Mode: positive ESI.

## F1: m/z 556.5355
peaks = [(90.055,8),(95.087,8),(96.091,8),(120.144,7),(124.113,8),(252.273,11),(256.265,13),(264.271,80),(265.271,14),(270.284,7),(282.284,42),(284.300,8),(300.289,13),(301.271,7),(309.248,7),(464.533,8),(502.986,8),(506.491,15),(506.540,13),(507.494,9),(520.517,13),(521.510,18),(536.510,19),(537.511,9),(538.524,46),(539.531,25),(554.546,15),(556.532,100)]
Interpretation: A weak lead: Cer 34:0;O3, C34H69NO4, [M+H]+. Confidence 0.60. It comes off at 13.3 min.

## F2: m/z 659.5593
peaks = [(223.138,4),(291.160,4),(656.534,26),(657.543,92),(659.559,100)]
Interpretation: Best ion formula, uncertain: C42H75O5+. This scan alone may not settle the call. It comes off at 13.3 min.

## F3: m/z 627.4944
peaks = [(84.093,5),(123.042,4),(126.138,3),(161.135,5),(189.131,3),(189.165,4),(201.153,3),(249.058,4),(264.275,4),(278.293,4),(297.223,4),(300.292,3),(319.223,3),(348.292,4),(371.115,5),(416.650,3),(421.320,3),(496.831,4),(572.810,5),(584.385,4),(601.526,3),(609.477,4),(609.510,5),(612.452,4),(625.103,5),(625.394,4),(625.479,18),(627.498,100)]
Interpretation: Best ion formula, uncertain: C40H67O5+. This scan alone may not settle the call. It comes off at 13.4 min.

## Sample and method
Species: Mus musculus
Instrument: maXis
Preparation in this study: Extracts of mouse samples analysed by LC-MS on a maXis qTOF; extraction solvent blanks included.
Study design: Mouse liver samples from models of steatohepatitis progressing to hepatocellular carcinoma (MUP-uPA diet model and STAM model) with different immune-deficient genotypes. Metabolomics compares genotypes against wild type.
Sample: model: MUP-uPA; genotype: Cd8a knockout
Title: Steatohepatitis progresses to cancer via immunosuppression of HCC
Tags: HCC, NAFLD, NASH
Accession: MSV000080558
